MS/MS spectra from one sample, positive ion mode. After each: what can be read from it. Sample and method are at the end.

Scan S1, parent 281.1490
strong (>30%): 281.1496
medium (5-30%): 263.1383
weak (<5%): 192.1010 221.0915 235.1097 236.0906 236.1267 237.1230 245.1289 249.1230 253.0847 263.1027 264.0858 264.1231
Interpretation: Ion formula probably C14H21N2O4+. The call may need more than this one scan. Observed at 91 s.
Fragment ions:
- 192.1010 = C11H14NO2+ (C3H7NO2 lost)
- 221.0915 = C11H13N2O3+ (C3H8O lost)
- 236.0906 = C12H14NO4+ (C2H7N lost)
- 236.1267 = C13H18NO3+ (CH3NO lost)
- 237.1230 = C12H17N2O3+ (C2H4O lost)
- 249.1230 = C13H17N2O3+ (CH4O lost)
- 263.1383 = C14H19N2O3+ (H2O lost)
- 281.1496 = precursor

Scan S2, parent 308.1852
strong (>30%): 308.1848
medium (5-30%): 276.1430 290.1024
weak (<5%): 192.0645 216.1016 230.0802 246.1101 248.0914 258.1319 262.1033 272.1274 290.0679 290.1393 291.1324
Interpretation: Probably not a sample metabolite as such: calcium adduct ion, CaC12H29N4ONa+. Observed at 92 s.

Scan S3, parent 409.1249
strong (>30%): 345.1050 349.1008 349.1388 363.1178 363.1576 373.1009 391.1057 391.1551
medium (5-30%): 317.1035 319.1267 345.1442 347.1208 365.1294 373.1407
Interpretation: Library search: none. No formula scored well. Neutral losses: CH2O2 to 363.1178. Observed at 93 s.

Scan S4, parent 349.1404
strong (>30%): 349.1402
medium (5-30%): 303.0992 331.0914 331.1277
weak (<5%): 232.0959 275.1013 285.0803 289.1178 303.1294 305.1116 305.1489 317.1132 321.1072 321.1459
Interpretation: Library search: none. No formula scored well. Neutral losses: CO to 321.1459, CH4O to 317.1132, CO2 to 305.1489, C2H4O2 to 289.1178. Observed at 95 s.

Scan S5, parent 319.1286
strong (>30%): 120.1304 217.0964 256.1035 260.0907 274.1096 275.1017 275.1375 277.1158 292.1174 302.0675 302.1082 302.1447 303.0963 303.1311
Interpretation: Ion formula probably C16H19N2O5+. This ion alone may not settle the call. Observed at 97 s.

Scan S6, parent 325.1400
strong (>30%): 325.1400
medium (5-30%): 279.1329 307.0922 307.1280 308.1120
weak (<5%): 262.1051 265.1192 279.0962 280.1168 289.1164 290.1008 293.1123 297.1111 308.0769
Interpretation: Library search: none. No formula scored well. Neutral losses: NH3 to 308.1120, H2O to 307.1280, CH2O2 to 279.1329, C2H4O2 to 265.1192. Observed at 102 s.

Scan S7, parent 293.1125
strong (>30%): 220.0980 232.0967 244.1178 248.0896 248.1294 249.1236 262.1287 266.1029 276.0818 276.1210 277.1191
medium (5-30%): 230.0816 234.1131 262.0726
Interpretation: Ion formula probably C14H17N2O5+. Observed at 106 s.

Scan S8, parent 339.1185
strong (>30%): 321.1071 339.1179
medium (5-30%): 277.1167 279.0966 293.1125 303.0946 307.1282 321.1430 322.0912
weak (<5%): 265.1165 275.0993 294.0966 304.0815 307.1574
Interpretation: Likely formula C15H18N2O7 ([M+H]+, ion C15H19N2O7+). Observed at 107 s.
Fragment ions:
- 265.1165 = C13H17N2O4+ (C2H2O3 lost)
- 275.0993 = C11H17NO7+•
- 277.1167 = C14H17N2O4+ (CH2O3 lost)
- 279.0966 = C13H15N2O5+ (C2H4O2 lost)
- 293.1125 = C14H17N2O5+ (CH2O2 lost)
- 294.0966 = C14H16NO6+ (CH3NO lost)
- 304.0815 = C15H14NO6+ (H2O + NH3 lost)
- 321.1071 = C15H17N2O6+ (H2O lost)
- 322.0912 = C15H16NO7+ (NH3 lost)
- 339.1179 = precursor

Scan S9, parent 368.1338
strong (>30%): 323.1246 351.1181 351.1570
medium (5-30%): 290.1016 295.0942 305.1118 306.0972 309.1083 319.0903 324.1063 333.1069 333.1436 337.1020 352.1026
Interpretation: Likely metal adduct ion. Observed at 107 s.

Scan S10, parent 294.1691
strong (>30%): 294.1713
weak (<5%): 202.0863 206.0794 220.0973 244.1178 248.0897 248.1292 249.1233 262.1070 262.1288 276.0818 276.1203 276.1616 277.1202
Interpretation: Likely metal adduct ion. A better scan would help confirm this. Observed at 108 s.

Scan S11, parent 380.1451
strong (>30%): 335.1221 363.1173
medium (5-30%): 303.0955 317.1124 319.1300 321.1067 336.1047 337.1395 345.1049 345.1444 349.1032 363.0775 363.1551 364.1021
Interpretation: Ion formula probably C17H22N3O7+. This ion alone may not settle the call. Observed at 109 s.
Fragment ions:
- 303.0955 = C15H15N2O5+ (C2H7NO2 lost)
- 317.1124 = C16H17N2O5+ (CH5NO2 lost)
- 321.1067 = C15H17N2O6+ (C2H5NO lost)
- 335.1221 = C16H19N2O6+ (CH3NO lost)
- 363.1173 = C17H19N2O7+ (NH3 lost)

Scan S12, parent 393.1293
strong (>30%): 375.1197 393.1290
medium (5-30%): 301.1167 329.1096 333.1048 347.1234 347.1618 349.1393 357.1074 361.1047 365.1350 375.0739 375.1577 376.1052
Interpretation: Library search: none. No formula scored well. Neutral losses: 2 H2O to 357.1074, CO2 to 349.1393, CH2O2 to 347.1234. Observed at 110 s.

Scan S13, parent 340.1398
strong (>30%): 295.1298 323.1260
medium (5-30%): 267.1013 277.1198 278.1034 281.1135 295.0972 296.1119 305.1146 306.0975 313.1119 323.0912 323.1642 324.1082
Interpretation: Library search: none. No formula scored well. Observed at 113 s.

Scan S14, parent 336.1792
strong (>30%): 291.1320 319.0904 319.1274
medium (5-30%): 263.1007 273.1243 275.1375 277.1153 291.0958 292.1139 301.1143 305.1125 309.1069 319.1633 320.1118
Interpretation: Ion formula probably C18H26NO5+. The call may need more than this one scan. Much of the strong signal is not assigned to this ion. Observed at 114 s.

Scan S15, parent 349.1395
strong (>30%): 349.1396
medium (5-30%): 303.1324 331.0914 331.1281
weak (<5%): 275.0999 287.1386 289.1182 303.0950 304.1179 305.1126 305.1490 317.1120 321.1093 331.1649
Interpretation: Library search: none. No formula scored well. Neutral losses: H2O to 331.1281, CH4O to 317.1120, CH2O2 to 303.1324, C2H4O2 to 289.1182. Observed at 115 s.

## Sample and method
Source given for the study: environmental samples
Mass spectrometer: Q Exactive
Study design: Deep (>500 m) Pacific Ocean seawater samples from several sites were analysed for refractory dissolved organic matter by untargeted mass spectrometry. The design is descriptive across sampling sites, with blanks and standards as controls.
Material: deep seawater dissolved organic matter
Setting: Eastern Tropical North Pacific, deep water (>500 m)
Data set: Refractory Dissolved Organic Matter Project - Lab
